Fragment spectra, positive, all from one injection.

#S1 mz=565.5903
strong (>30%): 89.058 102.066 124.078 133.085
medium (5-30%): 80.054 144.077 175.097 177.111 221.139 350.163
Best ion formula, uncertain: C38H77O2+. Some main peaks are unassigned, so the spectrum may be mixed. Eluted at 4.2 min.

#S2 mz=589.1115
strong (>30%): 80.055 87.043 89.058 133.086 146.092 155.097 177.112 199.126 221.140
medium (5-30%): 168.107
Small ions: 87.043 C4H7O2+. Formula: undetermined. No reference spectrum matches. Eluted at 4.2 min.

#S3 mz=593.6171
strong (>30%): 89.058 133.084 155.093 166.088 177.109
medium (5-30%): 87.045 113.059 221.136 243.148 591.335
Formula: undetermined. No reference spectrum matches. Eluted at 4.2 min.

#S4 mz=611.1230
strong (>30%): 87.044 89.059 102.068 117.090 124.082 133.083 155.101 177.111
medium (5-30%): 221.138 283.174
Small ions: 89.059 C4H9O2+, 87.044 C4H7O2+. Commonly read as 89.059 (polyethylene glycol unit), though other structures fit. Formula: undetermined. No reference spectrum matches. Eluted at 4.3 min.

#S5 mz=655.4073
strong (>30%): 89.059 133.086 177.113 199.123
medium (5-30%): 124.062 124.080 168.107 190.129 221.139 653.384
Small ions: 133.086 C6H13O3+, 89.059 C4H9O2+. Commonly read as 133.086 (polyethylene glycol unit), 89.059 (polyethylene glycol unit), though other structures fit. Formula: undetermined. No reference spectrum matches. Eluted at 4.3 min.

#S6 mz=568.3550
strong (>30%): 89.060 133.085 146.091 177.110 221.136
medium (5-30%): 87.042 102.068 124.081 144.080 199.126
Small ions: 144.080 C10H10N+, 89.060 C4H9O2+. Commonly read as 89.060 (polyethylene glycol unit), though other structures fit. Formula: undetermined. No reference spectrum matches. Eluted at 4.4 min.

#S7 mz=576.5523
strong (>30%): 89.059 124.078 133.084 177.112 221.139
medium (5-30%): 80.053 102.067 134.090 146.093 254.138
Small ions: 89.059 C4H9O2+. Commonly read as 89.059 (polyethylene glycol unit), though other structures fit. Formula: undetermined. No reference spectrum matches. Eluted at 4.4 min.

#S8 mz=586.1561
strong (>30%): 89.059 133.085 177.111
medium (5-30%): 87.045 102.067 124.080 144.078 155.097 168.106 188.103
Small ions: 89.059 C4H9O2+, 87.045 C4H7O2+. Commonly read as 89.059 (polyethylene glycol unit), though other structures fit. Formula: undetermined. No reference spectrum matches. Eluted at 4.4 min.

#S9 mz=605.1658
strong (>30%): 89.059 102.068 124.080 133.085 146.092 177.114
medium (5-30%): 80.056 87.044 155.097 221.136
Small ions: 146.092 C5H12N3O2+, 89.059 C4H9O2+, 87.044 C4H7O2+. Commonly read as 89.059 (polyethylene glycol unit), though other structures fit. Formula: undetermined. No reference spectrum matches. Eluted at 4.4 min.

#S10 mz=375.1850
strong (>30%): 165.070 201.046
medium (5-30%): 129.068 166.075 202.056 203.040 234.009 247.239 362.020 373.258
Formula: undetermined. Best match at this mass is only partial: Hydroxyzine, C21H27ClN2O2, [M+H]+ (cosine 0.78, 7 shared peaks). Eluted at 4.4 min.

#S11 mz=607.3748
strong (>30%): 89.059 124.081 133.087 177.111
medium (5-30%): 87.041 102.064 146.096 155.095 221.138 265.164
Small ions: 146.096 C10H12N+, 89.059 C4H9O2+. Commonly read as 89.059 (polyethylene glycol unit), though other structures fit. Formula: undetermined. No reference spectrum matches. Eluted at 4.4 min.

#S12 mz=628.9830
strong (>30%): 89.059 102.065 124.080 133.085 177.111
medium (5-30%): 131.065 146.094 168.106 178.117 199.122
Small ions: 102.065 C3H8N3O+, 89.059 C4H9O2+. Commonly read as 89.059 (polyethylene glycol unit), though other structures fit. Formula: undetermined. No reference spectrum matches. Eluted at 4.4 min.

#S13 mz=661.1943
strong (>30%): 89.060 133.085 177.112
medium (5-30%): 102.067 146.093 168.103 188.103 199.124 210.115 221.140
Small ions: 89.060 C4H9O2+. Commonly read as 89.060 (polyethylene glycol unit), though other structures fit. Formula: undetermined. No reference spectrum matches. Eluted at 4.4 min.

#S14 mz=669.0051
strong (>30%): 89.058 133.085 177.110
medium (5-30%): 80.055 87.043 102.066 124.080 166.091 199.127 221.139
Small ions: 87.043 C4H7O2+. Formula: undetermined. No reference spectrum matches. Eluted at 4.4 min.

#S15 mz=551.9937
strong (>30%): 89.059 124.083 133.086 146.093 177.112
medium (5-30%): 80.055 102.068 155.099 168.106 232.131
Small ions: 133.086 C6H13O3+, 89.059 C4H9O2+. Commonly read as 133.086 (polyethylene glycol unit), 89.059 (polyethylene glycol unit), though other structures fit. Formula: undetermined. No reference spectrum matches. Eluted at 4.5 min.

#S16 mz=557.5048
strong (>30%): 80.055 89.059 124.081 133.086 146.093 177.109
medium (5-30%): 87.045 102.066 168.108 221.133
Small ions: 133.086 C6H13O3+, 89.059 C4H9O2+. Commonly read as 133.086 (polyethylene glycol unit), 89.059 (polyethylene glycol unit), though other structures fit. Formula: undetermined. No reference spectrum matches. Eluted at 4.5 min.

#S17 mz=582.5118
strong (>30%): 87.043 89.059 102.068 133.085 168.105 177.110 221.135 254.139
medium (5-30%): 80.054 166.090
Small ions: 89.059 C4H9O2+, 87.043 C4H7O2+. Commonly read as 89.059 (polyethylene glycol unit), though other structures fit. Formula: undetermined. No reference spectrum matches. Eluted at 4.5 min.

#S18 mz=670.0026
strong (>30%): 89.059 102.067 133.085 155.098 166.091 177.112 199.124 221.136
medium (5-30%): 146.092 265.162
Small ions: 89.059 C4H9O2+. Commonly read as 89.059 (polyethylene glycol unit), though other structures fit. Formula: undetermined. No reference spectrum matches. Eluted at 4.5 min.

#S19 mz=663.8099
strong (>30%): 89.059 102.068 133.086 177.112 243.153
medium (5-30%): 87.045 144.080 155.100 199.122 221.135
Small ions: 144.080 C10H10N+, 89.059 C4H9O2+. Commonly read as 89.059 (polyethylene glycol unit), though other structures fit. Formula: undetermined. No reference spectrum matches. Eluted at 4.5 min.

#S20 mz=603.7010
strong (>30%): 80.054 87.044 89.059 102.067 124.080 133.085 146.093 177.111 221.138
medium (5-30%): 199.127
Small ions: 89.059 C4H9O2+, 87.044 C4H7O2+. Commonly read as 89.059 (polyethylene glycol unit), though other structures fit. Formula: undetermined. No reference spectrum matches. Eluted at 4.5 min.

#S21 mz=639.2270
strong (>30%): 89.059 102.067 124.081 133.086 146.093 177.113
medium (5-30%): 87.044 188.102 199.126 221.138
Small ions: 89.059 C4H9O2+, 87.044 C4H7O2+. Commonly read as 89.059 (polyethylene glycol unit), though other structures fit. Formula: undetermined. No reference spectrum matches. Eluted at 4.5 min.

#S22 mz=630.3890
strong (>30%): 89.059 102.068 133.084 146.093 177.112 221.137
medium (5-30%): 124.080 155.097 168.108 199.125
Small ions: 89.059 C4H9O2+. Commonly read as 89.059 (polyethylene glycol unit), though other structures fit. Formula: undetermined. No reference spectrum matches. Eluted at 4.5 min.

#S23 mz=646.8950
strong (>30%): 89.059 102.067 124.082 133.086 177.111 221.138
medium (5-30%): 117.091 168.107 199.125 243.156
Small ions: 117.091 C6H13O2+, 89.059 C4H9O2+. Commonly read as 89.059 (polyethylene glycol unit), though other structures fit. Formula: undetermined. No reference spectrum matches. Eluted at 4.5 min.

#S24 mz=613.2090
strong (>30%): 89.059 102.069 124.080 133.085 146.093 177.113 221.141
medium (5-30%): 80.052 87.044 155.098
Small ions: 89.059 C4H9O2+, 87.044 C4H7O2+. Commonly read as 89.059 (polyethylene glycol unit), though other structures fit. Formula: undetermined. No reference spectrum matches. Eluted at 4.5 min.

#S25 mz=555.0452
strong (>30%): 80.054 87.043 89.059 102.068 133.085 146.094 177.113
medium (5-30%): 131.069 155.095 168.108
Small ions: 89.059 C4H9O2+. Commonly read as 89.059 (polyethylene glycol unit), though other structures fit. Formula: undetermined. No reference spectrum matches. Eluted at 4.5 min.

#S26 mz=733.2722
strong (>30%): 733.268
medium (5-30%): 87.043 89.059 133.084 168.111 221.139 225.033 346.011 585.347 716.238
Best ion formula, uncertain: C34H46NaO16+. This scan alone may not settle the call. Eluted at 4.5 min.

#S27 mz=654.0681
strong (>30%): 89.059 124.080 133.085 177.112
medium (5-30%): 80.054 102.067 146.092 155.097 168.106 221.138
Small ions: 89.059 C4H9O2+. Commonly read as 89.059 (polyethylene glycol unit), though other structures fit. Formula: undetermined. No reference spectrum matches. Eluted at 4.6 min.

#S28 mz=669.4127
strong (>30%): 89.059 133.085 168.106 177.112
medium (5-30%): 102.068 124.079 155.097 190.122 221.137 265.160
Small ions: 89.059 C4H9O2+. Commonly read as 89.059 (polyethylene glycol unit), though other structures fit. Formula: undetermined. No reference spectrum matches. Eluted at 4.6 min.

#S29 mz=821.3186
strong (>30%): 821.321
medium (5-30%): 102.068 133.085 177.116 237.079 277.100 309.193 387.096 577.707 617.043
Formula: undetermined. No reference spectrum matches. Eluted at 4.6 min.

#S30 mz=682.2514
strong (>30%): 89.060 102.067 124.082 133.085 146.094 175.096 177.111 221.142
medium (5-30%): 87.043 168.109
Small ions: 89.060 C4H9O2+, 87.043 C4H7O2+. Commonly read as 89.060 (polyethylene glycol unit), though other structures fit. Formula: undetermined. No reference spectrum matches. Eluted at 4.6 min.

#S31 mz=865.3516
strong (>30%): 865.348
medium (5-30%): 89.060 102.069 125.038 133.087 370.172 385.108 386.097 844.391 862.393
Small ions: 133.087 C6H13O3+, 89.060 C4H9O2+. Commonly read as 133.087 (polyethylene glycol unit), 89.060 (polyethylene glycol unit), though other structures fit. Formula: undetermined. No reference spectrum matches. Eluted at 4.6 min.

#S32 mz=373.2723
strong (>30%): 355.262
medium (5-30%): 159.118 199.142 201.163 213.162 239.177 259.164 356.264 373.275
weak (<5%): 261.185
Best ion formula, uncertain: C24H37O3+. Eluted at 4.8 min.
Assigned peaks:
  m/z 201.163 C15H21+
  m/z 261.185 C17H25O2+
  m/z 355.262 C24H35O2+ loss of H2O
  m/z 373.275 precursor

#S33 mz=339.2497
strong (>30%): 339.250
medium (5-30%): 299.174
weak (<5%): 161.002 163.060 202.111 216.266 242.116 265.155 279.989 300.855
Composition C18H36NaO4+; not identified further. This ion alone may not settle the call. Eluted at 5.1 min.

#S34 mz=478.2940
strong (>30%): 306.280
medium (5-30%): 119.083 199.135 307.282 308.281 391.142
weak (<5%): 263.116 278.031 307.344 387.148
Ion C23H45NO7P+, likely [M+H]+ of C23H44NO7P; structure open. Likely class: Glycerophospholipids. Eluted at 5.2 min.
Assigned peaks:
  m/z 306.280 C20H36NO+
Candidates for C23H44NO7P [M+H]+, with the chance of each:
  GP-NAE 18:2, CCCCCC=CCC=CCCCCCCCC(=O)NCCOP(=O)(O)OCC(O)CO 38%
  CCCCCC=CCC=CCCCCCCCC(=O)C(CN)OP(=O)(O)OCC(O)CO 8%
  not listed 54%

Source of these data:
Sample origin: Homo sapiens
Mass spectrometer: maXis
Study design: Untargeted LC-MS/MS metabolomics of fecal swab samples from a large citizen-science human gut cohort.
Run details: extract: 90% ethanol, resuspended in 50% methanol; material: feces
Dataset: AmericanGut3K dataset
Accession: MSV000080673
